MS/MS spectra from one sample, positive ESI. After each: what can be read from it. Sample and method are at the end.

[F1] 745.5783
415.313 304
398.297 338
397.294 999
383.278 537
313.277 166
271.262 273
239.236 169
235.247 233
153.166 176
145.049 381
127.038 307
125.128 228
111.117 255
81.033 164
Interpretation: Low-mass fragments fit 111.117 C8H15+. No formula scored well. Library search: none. tR 654 s.

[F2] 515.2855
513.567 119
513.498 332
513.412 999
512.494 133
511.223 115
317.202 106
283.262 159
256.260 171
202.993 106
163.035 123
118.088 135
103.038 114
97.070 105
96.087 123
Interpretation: Low-mass fragments fit 118.088 C5H12NO2+, 103.038 C4H7O3+. No formula scored well. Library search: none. tR 679 s.

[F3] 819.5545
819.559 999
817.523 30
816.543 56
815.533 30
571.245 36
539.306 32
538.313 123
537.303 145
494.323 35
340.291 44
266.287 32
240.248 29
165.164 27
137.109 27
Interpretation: Low-mass fragments fit 137.109 C8H13N2+. No formula scored well. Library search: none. tR 669 s.

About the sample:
Source given for the study: environmental samples
Mass spectrometer: maXis
Preparation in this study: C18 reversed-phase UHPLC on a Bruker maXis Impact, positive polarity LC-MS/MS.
Material: bacterial isolate
Setting: cave
Study: Cave Bacteria Metabolic Profiling
